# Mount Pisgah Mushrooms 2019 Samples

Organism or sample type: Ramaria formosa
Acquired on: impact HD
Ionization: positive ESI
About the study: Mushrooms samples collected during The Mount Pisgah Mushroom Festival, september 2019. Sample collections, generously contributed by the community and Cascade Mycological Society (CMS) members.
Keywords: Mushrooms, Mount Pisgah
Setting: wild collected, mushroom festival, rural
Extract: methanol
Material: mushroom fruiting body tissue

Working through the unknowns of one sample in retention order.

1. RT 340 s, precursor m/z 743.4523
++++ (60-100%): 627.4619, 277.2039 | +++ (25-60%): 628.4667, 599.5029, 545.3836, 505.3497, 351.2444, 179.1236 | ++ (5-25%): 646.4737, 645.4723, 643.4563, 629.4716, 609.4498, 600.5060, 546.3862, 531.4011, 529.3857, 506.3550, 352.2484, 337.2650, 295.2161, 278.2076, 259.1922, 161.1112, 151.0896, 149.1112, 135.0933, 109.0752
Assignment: Mass differences fit H3PO4 to 645.4723. Fragments with one fitting formula: 109.0752 C6H9N2+. Formula: undetermined. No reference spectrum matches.

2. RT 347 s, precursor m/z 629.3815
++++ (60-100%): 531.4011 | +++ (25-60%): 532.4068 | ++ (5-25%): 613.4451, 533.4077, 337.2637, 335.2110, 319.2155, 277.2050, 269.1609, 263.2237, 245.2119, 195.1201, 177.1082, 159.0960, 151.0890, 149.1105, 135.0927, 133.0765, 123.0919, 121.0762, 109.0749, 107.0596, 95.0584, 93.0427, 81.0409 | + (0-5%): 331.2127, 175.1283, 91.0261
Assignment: Mass differences fit H3PO4 to 531.4011. Fragments with one fitting formula: 123.0919 C7H11N2+, 121.0762 C7H9N2+, 107.0596 C6H7N2+. Formula: undetermined. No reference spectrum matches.

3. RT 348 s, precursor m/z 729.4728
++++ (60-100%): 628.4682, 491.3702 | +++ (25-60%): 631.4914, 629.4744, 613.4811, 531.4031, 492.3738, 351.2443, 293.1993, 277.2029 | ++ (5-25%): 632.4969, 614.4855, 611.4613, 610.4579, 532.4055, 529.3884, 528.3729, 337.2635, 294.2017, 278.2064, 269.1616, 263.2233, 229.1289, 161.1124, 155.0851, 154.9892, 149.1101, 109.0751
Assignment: Ion formula probably C39H70O10P+. Another ion of the same compound would help confirm this.

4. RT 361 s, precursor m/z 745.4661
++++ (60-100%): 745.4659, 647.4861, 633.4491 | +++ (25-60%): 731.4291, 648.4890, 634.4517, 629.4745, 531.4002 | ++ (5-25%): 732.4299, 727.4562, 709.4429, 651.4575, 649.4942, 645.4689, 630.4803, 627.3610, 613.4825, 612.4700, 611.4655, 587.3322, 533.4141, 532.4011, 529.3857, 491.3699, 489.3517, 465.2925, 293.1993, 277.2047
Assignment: Mass differences fit H2O to 727.4562, 2 H2O to 709.4429, H3PO4 to 647.4861. Formula: undetermined. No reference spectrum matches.

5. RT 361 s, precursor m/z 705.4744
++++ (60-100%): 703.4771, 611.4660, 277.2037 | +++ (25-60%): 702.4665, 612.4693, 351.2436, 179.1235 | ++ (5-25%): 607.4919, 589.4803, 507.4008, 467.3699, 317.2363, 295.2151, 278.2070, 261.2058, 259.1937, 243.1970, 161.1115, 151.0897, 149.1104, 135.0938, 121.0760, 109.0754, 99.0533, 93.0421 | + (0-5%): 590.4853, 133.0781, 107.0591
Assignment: Fragments with one fitting formula: 121.0760 C7H9N2+, 109.0754 C6H9N2+. Formula: undetermined. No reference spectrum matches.

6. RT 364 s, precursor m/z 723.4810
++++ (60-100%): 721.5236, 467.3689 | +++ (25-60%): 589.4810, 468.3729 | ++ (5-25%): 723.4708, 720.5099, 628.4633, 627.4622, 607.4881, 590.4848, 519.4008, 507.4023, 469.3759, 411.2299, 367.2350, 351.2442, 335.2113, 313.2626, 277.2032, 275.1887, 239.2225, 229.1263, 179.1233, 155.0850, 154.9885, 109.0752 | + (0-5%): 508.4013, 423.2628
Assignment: Fragments with one fitting formula: 155.0850 C12H11+, 109.0752 C6H9N2+. Formula: undetermined. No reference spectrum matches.

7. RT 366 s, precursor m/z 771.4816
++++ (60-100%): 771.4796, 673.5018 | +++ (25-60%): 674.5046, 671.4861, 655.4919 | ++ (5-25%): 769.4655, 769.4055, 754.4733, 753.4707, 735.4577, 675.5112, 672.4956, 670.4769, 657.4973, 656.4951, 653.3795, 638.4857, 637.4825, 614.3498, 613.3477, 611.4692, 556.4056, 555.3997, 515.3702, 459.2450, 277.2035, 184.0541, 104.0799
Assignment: Mass differences fit H2O to 753.4707, H3PO4 to 673.5018. Formula: undetermined. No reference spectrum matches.

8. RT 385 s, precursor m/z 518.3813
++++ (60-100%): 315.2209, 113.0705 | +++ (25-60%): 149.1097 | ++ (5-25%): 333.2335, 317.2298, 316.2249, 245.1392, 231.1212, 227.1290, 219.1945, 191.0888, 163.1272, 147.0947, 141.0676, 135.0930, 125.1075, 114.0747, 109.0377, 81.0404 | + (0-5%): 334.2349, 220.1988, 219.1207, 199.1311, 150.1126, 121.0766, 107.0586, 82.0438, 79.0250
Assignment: Fragments with one fitting formula: 125.1075 C7H13N2+, 113.0705 C5H9N2O+. Formula: undetermined. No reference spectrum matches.

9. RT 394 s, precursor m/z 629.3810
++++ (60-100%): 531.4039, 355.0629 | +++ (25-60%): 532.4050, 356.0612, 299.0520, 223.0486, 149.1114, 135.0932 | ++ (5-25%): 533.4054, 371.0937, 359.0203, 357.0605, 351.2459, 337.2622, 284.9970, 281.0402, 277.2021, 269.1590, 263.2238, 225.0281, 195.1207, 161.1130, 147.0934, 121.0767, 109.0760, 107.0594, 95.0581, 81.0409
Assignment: Mass differences fit H3PO4 to 531.4039. Fragments with one fitting formula: 109.0760 C6H9N2+. Formula: undetermined. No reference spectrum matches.

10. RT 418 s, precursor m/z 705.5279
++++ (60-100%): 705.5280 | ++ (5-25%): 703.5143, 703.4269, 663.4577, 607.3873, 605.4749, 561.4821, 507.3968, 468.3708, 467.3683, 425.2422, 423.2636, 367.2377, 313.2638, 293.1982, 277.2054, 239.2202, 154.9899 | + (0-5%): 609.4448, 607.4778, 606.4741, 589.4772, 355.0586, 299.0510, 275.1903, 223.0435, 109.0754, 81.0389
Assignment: Fragments with one fitting formula: 109.0754 C6H9N2+. Formula: undetermined. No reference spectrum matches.

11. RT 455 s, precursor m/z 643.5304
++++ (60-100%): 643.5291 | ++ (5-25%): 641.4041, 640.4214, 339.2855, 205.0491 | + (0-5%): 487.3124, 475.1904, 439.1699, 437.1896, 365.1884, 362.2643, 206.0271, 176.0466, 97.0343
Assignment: Ion formula probably C41H71O5+.
